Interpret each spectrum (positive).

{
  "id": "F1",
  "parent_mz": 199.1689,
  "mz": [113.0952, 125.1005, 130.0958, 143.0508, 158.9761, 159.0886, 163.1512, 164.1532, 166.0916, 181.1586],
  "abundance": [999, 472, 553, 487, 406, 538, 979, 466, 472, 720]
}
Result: Neutral losses: H2O to 181.1586. No formula scored well. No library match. RT = 271 s

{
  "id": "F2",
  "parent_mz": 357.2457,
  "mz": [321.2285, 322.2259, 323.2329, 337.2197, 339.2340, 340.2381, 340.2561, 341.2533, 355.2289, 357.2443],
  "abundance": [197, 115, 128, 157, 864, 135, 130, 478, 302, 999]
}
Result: Neutral losses: H2O to 339.2340. No formula scored well. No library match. RT = 276 s

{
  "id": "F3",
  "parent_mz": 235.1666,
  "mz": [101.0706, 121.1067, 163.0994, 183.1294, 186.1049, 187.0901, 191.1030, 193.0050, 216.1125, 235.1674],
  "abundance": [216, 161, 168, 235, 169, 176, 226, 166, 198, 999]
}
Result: Composition C13H24NaO2+; not identified further. This ion alone may not settle the call. Much of the strong signal is not assigned to this ion. RT = 277 s

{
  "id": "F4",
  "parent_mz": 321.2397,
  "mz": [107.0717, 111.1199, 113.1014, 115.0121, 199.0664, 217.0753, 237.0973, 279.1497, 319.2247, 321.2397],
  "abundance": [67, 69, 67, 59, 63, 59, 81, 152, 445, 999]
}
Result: Best ion formula, uncertain: C18H34NaO3+. This ion alone may not settle the call. RT = 278 s

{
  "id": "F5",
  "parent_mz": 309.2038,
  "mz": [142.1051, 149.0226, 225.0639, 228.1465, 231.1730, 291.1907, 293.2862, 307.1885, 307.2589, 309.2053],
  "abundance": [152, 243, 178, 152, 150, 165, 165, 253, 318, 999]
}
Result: Composition C16H30NaO4+; not identified further. This ion alone may not settle the call. RT = 281 s

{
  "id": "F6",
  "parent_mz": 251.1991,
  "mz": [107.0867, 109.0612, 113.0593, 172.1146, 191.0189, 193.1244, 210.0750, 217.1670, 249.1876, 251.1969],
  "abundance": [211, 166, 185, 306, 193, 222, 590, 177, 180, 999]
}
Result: Low-mass fragments fit 107.0867 C8H11+. No formula scored well. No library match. RT = 281 s

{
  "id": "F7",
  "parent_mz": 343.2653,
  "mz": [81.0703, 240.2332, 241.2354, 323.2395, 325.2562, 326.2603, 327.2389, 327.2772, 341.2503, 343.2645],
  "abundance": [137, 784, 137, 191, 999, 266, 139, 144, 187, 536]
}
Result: Neutral losses: H2O to 325.2562. No formula scored well. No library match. RT = 287 s

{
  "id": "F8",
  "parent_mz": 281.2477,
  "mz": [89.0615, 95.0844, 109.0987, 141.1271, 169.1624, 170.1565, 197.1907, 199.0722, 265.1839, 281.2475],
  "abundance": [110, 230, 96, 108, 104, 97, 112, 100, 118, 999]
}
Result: Best ion formula, uncertain: C18H33O2+. RT = 287 s

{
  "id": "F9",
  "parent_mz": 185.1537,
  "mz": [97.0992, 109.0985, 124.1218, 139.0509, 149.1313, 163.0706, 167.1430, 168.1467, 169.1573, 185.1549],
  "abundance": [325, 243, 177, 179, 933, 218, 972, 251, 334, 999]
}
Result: Likely formula C11H20O2 ([M+H]+, ion C11H21O2+). Likely class: Lactones. Estimated probability 0.87. RT = 289 s.
Chance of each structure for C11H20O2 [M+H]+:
  delta-Undecalactone, CCCCCCC1CCCC(=O)O1, p=0.24
  CCCCCCC1(C)CCC(=O)O1, p=0.15
  9-Methyldecano-4-lactone, CC(C)CCCCC1CCC(=O)O1, p=0.07
  none of these, p=0.54
Peaks:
  149.1313: C11H17+ (2 H2O lost)
  167.1430: C11H19O+ (H2O lost)
  185.1549: C11H21O2+ (precursor)

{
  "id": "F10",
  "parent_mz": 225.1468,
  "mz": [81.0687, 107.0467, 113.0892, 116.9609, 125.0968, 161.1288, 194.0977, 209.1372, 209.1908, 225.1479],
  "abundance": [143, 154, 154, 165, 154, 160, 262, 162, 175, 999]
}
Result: Neutral losses: CH2O2 + H2O to 161.1288. No formula scored well. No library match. RT = 291 s

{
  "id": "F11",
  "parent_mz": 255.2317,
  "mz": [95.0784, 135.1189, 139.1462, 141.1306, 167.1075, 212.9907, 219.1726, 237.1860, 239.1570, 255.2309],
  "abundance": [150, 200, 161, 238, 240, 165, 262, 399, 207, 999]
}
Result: Best ion formula, uncertain: C16H31O2+. A better scan would help confirm this. Much of the strong signal is not assigned to this ion. RT = 291 s

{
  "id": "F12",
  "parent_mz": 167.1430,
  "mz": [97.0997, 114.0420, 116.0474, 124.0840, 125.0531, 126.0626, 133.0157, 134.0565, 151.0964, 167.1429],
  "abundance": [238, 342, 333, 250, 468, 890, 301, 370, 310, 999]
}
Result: Composition C11H19O+; not identified further. This ion alone may not settle the call. Much of the strong signal is not assigned to this ion. RT = 291 s

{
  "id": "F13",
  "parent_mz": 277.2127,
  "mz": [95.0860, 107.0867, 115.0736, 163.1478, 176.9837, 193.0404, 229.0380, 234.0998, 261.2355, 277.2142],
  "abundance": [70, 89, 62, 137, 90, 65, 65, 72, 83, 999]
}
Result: Best ion formula, uncertain: C16H30NaO2+. This ion alone may not settle the call. RT = 294 s

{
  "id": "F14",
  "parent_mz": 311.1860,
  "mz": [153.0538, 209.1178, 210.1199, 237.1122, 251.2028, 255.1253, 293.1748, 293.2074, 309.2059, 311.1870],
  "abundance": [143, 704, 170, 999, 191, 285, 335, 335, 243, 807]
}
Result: Best ion formula, uncertain: C17H27O5+. Estimated probability 0.57. RT = 296 s.
Peaks:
  153.0538: C8H9O3+
  209.1178: C12H17O3+
  237.1122: C13H17O4+ (C4H10O lost)
  255.1253: C13H19O5+ (C4H8 lost)
  293.1748: C17H25O4+ (H2O lost)
  311.1870: C17H27O5+ (precursor)

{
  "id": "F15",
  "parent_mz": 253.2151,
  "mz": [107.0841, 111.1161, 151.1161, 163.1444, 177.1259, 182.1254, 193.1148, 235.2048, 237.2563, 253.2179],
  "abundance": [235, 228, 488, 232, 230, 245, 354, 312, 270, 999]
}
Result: Neutral losses: H2O to 235.2048. Low-mass fragments fit 111.1161 C8H15+. No formula scored well. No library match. RT = 298 s

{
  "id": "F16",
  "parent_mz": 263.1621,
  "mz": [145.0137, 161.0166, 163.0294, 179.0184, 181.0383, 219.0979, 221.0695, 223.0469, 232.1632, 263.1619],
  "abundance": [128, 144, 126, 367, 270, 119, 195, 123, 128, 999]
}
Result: No formula scored well. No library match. RT = 298 s

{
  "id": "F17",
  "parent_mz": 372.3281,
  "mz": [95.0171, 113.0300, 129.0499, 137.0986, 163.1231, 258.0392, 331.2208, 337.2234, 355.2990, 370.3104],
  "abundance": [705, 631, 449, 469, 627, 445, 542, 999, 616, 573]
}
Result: Neutral losses: NH3 to 355.2990. No formula scored well. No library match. RT = 302 s

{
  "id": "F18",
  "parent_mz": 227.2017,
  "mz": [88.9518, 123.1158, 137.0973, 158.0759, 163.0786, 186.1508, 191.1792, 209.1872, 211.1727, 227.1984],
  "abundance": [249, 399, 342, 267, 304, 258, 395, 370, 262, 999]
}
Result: Best ion formula, uncertain: C14H27O2+. Much of the strong signal is not assigned to this ion. RT = 306 s

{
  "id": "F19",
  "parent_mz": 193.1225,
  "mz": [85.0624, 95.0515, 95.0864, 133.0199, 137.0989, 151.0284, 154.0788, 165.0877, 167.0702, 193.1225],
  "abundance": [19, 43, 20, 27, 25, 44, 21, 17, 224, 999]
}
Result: Best ion formula, uncertain: C12H17O2+. RT = 309 s

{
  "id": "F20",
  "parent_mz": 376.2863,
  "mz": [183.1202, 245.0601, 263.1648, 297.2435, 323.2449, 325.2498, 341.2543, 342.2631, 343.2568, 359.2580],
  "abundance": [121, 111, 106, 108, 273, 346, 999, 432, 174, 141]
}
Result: Best ion formula, uncertain: C23H38NO3+. RT = 309 s

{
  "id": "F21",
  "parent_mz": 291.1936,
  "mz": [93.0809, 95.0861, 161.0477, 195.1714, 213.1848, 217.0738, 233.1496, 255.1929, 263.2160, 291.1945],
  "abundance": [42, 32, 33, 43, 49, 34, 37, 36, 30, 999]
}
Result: Best ion formula, uncertain: C16H28NaO3+. This ion alone may not settle the call. RT = 310 s

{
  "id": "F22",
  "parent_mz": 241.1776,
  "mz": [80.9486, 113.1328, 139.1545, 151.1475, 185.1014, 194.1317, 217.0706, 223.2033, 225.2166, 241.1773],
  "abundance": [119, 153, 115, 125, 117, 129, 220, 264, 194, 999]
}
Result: Low-mass fragments fit 113.1328 C8H17+. No formula scored well. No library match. RT = 311 s

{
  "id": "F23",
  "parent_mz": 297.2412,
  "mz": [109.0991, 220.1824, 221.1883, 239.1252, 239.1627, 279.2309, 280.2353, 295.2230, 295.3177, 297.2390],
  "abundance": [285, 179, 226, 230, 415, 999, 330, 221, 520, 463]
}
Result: A weak lead: FA 18:2;O, C18H32O3, [M+H]+. RT = 312 s

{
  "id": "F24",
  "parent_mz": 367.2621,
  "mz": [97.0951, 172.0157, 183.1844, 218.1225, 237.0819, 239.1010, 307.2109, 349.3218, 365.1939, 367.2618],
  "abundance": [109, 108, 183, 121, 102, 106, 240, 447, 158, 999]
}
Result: No formula scored well. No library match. RT = 312 s

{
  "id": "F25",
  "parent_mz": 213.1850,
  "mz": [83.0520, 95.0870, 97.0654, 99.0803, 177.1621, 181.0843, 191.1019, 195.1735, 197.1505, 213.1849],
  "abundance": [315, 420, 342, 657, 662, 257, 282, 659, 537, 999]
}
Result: Composition C13H25O2+; not identified further. RT = 313 s

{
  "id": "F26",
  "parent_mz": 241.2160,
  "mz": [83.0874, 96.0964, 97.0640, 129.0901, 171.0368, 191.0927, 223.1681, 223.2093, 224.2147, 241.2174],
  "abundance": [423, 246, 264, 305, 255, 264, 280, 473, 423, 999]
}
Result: Best ion formula, uncertain: C15H29O2+. RT = 315 s

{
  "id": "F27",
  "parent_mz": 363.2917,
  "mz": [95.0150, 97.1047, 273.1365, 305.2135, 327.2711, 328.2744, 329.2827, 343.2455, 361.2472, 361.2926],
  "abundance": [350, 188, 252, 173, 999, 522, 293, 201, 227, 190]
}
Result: Neutral losses: 2 H2O to 327.2711. No formula scored well. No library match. RT = 317 s

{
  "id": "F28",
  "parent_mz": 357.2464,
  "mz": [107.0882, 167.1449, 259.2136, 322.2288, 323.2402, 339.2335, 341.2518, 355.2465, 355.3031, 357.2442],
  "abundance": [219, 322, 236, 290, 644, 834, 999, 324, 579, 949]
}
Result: Neutral losses: H2O to 339.2335. Low-mass fragments fit 167.1449 C11H19O+. No formula scored well. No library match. RT = 318 s

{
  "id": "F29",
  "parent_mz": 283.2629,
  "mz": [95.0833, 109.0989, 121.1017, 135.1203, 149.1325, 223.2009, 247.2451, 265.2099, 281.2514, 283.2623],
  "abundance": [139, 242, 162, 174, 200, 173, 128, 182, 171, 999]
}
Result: Best ion formula, uncertain: C18H35O2+. RT = 319 s

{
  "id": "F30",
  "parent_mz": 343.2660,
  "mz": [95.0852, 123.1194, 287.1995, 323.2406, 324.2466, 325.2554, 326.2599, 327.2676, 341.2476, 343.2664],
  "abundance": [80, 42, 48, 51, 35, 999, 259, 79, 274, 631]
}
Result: Neutral losses: H2O to 325.2554. Tentative formulas, best first: C23H35O2+ (score 0.86, explains 77%); C20H39O2S+ (score 0.10, explains 61%). Under C23H35O2+: main product ions: 325.2554 C23H33O+, 287.1995 C19H27O2+, 95.0852 C7H11+. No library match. RT = 320 s

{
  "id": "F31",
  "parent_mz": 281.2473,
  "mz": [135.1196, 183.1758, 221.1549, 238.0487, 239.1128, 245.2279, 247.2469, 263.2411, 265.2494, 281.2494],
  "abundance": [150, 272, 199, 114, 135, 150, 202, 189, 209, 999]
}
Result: Best ion formula, uncertain: C18H33O2+. RT = 322 s

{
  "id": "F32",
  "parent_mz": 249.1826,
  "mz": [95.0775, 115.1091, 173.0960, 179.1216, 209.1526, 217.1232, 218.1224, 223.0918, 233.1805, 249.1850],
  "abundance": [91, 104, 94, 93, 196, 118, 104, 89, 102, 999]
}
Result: Best ion formula, uncertain: C14H26NaO2+. This ion alone may not settle the call. RT = 325 s

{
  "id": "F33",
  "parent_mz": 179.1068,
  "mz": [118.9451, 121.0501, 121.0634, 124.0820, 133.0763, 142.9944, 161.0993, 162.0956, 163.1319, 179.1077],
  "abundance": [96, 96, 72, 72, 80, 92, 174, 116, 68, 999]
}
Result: Best ion formula, uncertain: C11H15O2+. A better scan would help confirm this. RT = 326 s

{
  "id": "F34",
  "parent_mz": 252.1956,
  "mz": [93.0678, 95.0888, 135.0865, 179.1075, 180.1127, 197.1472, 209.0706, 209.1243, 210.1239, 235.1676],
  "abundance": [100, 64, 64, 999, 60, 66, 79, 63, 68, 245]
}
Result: Best ion formula, uncertain: C15H26NO2+. Estimated probability 0.81. RT = 329 s.
Peaks:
  179.1075: C11H15O2+ (C4H11N lost)
  235.1676: C15H23O2+ (NH3 lost)

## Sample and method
MS platform: maXis
Study design: Skin swabs from healthy women were analysed by LC-MS/MS to study chemical changes on facial skin relevant to a beauty product. Samples come from several skin sites (A and B series, sites 01-03) across panelists and plates, with blanks and a reference personal care product.
Run type: blank
Method: C18 reverse phase, ESI positive, maXis
Title: Shiseido skin samples
Repository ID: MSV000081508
